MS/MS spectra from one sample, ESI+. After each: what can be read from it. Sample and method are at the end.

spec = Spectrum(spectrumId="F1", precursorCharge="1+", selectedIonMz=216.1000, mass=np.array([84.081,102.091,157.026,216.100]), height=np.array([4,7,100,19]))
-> Best ion formula, uncertain: C11H15NNaO2+. Elutes at 2.5 min.
Annotated peaks: m/z 216.100 C11H15NNaO2+ precursor; m/z 157.026 C8H6NaO2+ loss of C3H9N; m/z 102.091 C5H12NO+

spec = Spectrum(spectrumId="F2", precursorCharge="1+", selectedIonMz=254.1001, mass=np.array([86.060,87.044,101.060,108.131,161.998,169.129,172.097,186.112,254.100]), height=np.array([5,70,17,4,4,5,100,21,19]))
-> [M+Na]+ of C10H17NO5; best candidate, uncertain: 2-[acetyl(2-acetyloxyethyl)amino]ethyl acetate, CC(=O)OCCN(CCOC(C)=O)C(C)=O. Class: Carboxylic acids and derivatives. Elutes at 2.5 min.
Ranked candidates for C10H17NO5 [M+Na]+: 2-[acetyl(2-acetyloxyethyl)amino]ethyl acetate, CC(=O)OCCN(CCOC(C)=O)C(C)=O (0.65); not listed (0.35)
Annotated peaks: m/z 254.100 C10H17NNaO5+ precursor; m/z 186.112 C9H16NO3+ loss of CHNaO2; m/z 172.097 C8H14NO3+ loss of C2H3NaO2; m/z 101.060 C5H9O2+; m/z 87.044 C4H7O2+; m/z 86.060 C4H8NO+

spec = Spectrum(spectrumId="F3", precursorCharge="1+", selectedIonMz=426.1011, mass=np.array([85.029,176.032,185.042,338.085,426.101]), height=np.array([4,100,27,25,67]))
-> Ion C16H21NNaO11+, likely [M+Na]+ of C16H21NO11; structure open. Elutes at 2.5 min.
Annotated peaks: m/z 426.101 C16H21NNaO11+ precursor; m/z 338.085 C13H17NNaO8+ loss of C3H4O3; m/z 185.042 C6H10NaO5+; m/z 176.032 C7H7NNaO3+

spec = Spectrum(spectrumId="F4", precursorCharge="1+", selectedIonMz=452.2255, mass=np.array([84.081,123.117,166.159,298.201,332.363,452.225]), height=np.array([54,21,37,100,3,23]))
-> [M+Na]+ of C21H35NO8; best candidate, uncertain: COC(=O)CCC(=O)OCCN1C(C)(C)CC(OC(=O)CCC(=O)OC)CC1(C)C. Elutes at 2.6 min.
Ranked candidates for C21H35NO8 [M+Na]+: COC(=O)CCC(=O)OCCN1C(C)(C)CC(OC(=O)CCC(=O)OC)CC1(C)C (0.51); not listed (0.49)
Annotated peaks: m/z 452.225 C21H35NNaO8+ precursor; m/z 298.201 C16H28NO4+; m/z 166.159 C11H20N+; m/z 123.117 C9H15+; m/z 84.081 C5H10N+

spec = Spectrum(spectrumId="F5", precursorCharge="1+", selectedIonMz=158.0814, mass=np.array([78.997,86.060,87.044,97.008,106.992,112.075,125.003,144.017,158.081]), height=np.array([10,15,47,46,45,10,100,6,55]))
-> Best ion formula, uncertain: C7H12NO3+. Some main peaks are unassigned, so the spectrum may be mixed. Elutes at 2.7 min.

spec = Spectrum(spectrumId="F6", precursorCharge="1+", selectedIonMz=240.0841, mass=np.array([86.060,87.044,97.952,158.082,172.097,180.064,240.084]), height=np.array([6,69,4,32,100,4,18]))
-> Best ion formula, uncertain: C9H15NNaO5+. This ion alone may not settle the call. Elutes at 2.9 min.
Annotated peaks: m/z 240.084 C9H15NNaO5+ precursor; m/z 172.097 C8H14NO3+ loss of CHNaO2; m/z 158.082 C7H12NO3+ loss of C2H3NaO2; m/z 87.044 C4H7O2+; m/z 86.060 C4H8NO+

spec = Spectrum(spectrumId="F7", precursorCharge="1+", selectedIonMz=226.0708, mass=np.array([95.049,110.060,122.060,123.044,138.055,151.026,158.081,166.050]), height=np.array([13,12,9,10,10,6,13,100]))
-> [M+H]+ of C10H11NO5; best candidate, uncertain: HDMBOA, COc1ccc2c(c1)OC(O)C(=O)N2OC. Elutes at 2.7 min.
Ranked candidates for C10H11NO5 [M+H]+: HDMBOA, COc1ccc2c(c1)OC(O)C(=O)N2OC (0.64); COC(=O)C(=O)Nc1cc(OC)ccc1O (in silico) (0.03); not listed (0.33)
Annotated peaks: m/z 166.050 C8H8NO3+ loss of C2H4O2; m/z 138.055 C7H8NO2+ loss of C3H4O3; m/z 123.044 C7H7O2+; m/z 122.060 C7H8NO+; m/z 110.060 C6H8NO+; m/z 95.049 C6H7O+

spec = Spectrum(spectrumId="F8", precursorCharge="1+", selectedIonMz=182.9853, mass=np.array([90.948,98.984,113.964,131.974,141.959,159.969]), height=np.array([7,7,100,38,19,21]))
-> Reads as inorganic or metal-containing ion. Elutes at 2.6 min.

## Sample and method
Organism or sample type: Zea mays
Instrument: Q-Exactive
Study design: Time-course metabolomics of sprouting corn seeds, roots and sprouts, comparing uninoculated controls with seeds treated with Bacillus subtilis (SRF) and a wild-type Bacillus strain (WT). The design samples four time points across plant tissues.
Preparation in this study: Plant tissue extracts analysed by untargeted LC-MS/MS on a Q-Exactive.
Sample: material: root; treatment: uninoculated control; time: time point T4
Data set: Corn Time Laps II
